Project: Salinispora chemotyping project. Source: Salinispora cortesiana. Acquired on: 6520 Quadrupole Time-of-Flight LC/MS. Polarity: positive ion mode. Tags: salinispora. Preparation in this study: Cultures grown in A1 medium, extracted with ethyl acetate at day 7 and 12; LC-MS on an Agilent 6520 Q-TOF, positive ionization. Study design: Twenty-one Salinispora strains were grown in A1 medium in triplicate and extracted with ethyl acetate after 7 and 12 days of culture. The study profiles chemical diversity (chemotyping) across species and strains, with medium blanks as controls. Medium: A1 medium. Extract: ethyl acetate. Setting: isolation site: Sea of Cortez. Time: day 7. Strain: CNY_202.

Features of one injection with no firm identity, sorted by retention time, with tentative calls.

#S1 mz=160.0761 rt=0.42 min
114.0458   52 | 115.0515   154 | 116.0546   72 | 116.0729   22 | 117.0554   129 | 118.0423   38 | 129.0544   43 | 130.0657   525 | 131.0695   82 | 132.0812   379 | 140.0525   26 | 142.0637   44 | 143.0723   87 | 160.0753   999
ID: [M+H]+ of C10H9NO; best candidate, uncertain: quinolin-4-ylmethanol, OCc1ccnc2ccccc12. Likely class: Quinolines and derivatives.
Ranked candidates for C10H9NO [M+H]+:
- quinolin-4-ylmethanol, OCc1ccnc2ccccc12: 0.59
- none of these: 0.41
Peak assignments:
- 130.0657 C9H8N+ (CH2O lost)
- 132.0812 C9H10N+ (CO lost)
- 142.0637 C10H8N+ (H2O lost)
- 143.0723 C10H9N+•
- 160.0753 precursor

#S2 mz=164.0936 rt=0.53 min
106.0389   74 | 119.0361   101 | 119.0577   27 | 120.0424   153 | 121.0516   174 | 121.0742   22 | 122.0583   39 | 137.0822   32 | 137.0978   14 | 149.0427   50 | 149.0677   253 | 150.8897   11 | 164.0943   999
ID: Mass differences fit HCN to 137.0822, C2H7N to 119.0361. Formula: undetermined. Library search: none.

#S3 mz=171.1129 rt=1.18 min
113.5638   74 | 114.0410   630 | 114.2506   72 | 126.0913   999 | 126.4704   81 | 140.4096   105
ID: [M+H]+ of C8H14N2O2; best candidate, uncertain: Levetiracetam, CCC(C(N)=O)N1CCCC1=O. A better scan would help confirm this.
Ranked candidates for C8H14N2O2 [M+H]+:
- Levetiracetam, CCC(C(N)=O)N1CCCC1=O: 0.67
- none of these: 0.33
Peak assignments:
- 126.0913 C7H12NO+ (CH3NO lost)

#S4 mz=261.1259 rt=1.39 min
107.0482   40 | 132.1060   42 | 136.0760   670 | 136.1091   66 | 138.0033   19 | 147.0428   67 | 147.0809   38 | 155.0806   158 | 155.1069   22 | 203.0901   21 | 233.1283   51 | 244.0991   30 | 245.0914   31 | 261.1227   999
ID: Likely cyclo(tyrosyl-prolyl), O=C1NC(Cc2ccc(O)cc2)C(=O)N2CCCC12 or a close isomer (C14H16N2O3, [M+H]+).
Ranked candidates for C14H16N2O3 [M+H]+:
- cyclo(tyrosyl-prolyl), O=C1NC(Cc2ccc(O)cc2)C(=O)N2CCCC12: 0.81
- none of these: 0.19
Peak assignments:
- 107.0482 C7H7O+
- 136.0760 C8H10NO+
- 147.0428 C9H7O2+
- 147.0809 C10H11O+
- 155.0806 C7H11N2O2+
- 233.1283 C13H17N2O2+ (CO lost)
- 245.0914 C13H13N2O3+ (CH4 lost)
- 261.1227 precursor

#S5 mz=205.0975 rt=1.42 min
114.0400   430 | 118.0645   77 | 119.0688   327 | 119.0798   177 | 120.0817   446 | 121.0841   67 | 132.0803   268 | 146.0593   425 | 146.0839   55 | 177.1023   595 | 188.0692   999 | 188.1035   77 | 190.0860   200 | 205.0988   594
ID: Mass differences fit NH3 to 188.0692, CO to 177.1023. Tentative formulas, best first: C11H13N2O2+ 0.97. The first would be C11H12N2O2 as [M+H]+. If C11H13N2O2+: assigned ions: 188.0692 C11H10NO2+, 177.1023 C10H13N2O+, 146.0593 C9H8NO+, 132.0803 C9H10N+, 120.0817 C8H10N+, 118.0645 C8H8N+. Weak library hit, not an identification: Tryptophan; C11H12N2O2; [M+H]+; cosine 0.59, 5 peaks.

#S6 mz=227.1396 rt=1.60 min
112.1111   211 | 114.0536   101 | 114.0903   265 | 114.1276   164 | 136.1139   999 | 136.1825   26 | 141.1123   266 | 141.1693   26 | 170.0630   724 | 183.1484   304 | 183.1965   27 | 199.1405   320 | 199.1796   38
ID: Mass differences fit CO2 to 183.1484. Fragments with one fitting formula: 114.1276 C7H16N+, 112.1111 C7H14N+. Formula: undetermined. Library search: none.

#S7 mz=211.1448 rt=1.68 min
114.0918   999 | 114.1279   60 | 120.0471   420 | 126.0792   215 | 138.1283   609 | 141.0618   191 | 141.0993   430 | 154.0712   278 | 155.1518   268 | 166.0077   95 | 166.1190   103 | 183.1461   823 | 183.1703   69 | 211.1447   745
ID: [M+H]+ of C11H18N2O2; a weak lead is Cyclo(proline-leucine), CC(C)CC1NC(=O)C2CCCN2C1=O or something close to it.

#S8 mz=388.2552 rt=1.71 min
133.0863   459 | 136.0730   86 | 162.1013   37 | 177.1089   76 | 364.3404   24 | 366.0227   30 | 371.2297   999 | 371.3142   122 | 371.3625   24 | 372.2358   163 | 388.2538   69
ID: Ion formula probably C16H38NO9+. A better scan would help confirm this.

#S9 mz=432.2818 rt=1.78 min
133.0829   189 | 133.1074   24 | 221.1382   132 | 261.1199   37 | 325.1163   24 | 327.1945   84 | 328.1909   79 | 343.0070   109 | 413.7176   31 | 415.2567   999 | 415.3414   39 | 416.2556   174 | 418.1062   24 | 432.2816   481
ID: The ion is C18H42NO10+. A better scan would help confirm this.

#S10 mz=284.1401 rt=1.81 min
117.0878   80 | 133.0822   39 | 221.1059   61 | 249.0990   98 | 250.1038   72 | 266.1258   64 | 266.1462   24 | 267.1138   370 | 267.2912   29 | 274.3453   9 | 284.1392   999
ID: Likely formula C16H17N3O2 ([M+H]+, ion C16H18N3O2+). A better scan would help confirm this.
Peak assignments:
- 221.1059 C15H13N2+ (CH5NO2 lost)
- 267.1138 C16H15N2O2+ (NH3 lost)
- 284.1392 precursor

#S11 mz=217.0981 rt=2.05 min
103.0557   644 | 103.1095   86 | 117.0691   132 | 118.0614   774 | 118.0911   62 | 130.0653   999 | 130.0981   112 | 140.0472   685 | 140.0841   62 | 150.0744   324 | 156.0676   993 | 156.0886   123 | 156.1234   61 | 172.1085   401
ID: Likely formula C12H12N2O2 ([M+H]+, ion C12H13N2O2+). Much of the strong signal is not assigned to this ion.

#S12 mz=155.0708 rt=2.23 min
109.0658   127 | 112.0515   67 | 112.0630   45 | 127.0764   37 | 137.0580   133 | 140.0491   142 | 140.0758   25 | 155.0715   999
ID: Mass differences fit CO to 127.0764, CH2O2 to 109.0658. Fragments with one fitting formula: 109.0658 C7H9O+. Formula: undetermined. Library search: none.

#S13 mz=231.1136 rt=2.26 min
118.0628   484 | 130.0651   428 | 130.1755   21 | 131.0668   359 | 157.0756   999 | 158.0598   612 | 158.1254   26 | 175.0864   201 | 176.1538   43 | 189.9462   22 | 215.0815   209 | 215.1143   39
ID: Likely formula C13H14N2O2 ([M+H]+, ion C13H15N2O2+). A better scan would help confirm this.
Peak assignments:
- 130.0651 C9H8N+
- 157.0756 C10H9N2+ (C3H6O2 lost)
- 158.0598 C10H8NO+ (C3H7NO lost)
- 175.0864 C10H11N2O+ (C3H4O lost)
- 215.0815 C12H11N2O2+ (CH4 lost)

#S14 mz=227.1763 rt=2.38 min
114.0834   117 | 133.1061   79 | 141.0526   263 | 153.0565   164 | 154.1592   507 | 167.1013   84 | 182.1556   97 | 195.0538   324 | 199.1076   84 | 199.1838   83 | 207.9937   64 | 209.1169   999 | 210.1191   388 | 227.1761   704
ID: Ion formula probably C12H23N2O2+. A better scan would help confirm this. Much of the strong signal is not assigned to this ion.

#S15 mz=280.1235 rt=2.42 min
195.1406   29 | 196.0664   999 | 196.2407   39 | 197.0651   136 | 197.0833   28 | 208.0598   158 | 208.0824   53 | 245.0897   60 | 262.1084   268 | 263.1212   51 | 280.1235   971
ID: Likely formula C12H17N5OS ([M+H]+, ion C12H18N5OS+). A better scan would help confirm this.
Ranked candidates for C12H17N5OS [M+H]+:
- N-methyl-2-methylsulfanyl-9-(oxan-2-yl)purin-6-amine, CNc1nc(SC)nc2c1ncn2C1CCCCO1: 0.11
- CSc1nc(NCC=C(C)CO)c2c(ncn2C)n1: 0.06
- none of these: 0.83
Peak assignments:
- 196.0664 C9H12N2OS+•
- 280.1235 precursor

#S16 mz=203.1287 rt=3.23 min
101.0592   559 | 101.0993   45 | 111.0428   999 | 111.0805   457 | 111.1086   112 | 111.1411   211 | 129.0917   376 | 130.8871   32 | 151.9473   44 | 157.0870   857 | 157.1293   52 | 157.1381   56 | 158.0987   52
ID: [M+H]+ of C10H18O4; best candidate, uncertain: Diethyl adipate, CCOC(=O)CCCCC(=O)OCC.
Ranked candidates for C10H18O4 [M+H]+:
- Diethyl adipate, CCOC(=O)CCCCC(=O)OCC: 0.54
- none of these: 0.46
Peak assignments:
- 101.0592 C5H9O2+
- 111.0428 C6H7O2+ (C4H12O2 lost)
- 111.0805 C7H11O+ (C3H8O3 lost)
- 129.0917 C7H13O2+ (C3H6O2 lost)

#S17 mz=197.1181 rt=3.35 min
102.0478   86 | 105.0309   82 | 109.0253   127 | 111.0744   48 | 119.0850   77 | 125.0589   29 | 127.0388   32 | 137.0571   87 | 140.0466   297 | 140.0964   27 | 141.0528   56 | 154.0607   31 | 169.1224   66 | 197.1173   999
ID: Likely formula C11H16O3 ([M+H]+, ion C11H17O3+).

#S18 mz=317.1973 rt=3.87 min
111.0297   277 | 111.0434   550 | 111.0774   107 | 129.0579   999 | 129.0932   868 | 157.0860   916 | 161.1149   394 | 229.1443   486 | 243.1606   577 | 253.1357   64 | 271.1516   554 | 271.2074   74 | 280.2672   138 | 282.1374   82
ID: Ion formula probably C16H29O6+. A better scan would help confirm this.

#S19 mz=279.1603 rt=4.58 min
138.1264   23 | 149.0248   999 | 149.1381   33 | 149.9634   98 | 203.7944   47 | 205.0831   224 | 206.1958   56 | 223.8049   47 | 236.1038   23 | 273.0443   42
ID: [M+H]+ of C16H22O4; a weak lead is Dibutyl phthalate, CCCCOC(=O)c1ccccc1C(=O)OCCCC or something close to it. Much of the strong signal is not assigned to this ion.

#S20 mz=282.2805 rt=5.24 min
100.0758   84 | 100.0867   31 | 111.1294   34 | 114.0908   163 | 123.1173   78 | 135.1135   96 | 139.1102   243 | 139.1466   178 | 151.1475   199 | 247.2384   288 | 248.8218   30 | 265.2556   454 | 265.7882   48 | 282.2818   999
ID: Fragments with one fitting formula: 151.1475 C11H19+, 123.1173 C9H15+. Formula: undetermined. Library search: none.

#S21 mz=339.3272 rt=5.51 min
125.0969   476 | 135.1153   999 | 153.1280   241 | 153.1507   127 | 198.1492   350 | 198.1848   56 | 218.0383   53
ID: Tentatively the lipid FA 18:1 ester of butanol (C22H42O2, [M+H]+).
Peak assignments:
- 125.0969 C8H13O+
- 135.1153 C10H15+
- 153.1280 C10H17O+

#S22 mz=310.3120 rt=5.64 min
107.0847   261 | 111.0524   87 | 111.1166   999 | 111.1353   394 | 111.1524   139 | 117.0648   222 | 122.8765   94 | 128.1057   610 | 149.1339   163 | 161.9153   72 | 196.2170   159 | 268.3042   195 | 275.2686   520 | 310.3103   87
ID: Ion formula probably C20H40NO+.
Peak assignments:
- 107.0847 C8H11+
- 111.1166 C8H15+
- 128.1057 C7H14NO+
- 310.3103 precursor

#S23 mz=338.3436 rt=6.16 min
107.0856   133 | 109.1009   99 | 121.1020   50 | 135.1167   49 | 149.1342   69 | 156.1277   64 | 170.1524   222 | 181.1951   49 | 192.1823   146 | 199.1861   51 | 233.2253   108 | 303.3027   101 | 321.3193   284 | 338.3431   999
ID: Ion formula probably C22H44NO+.
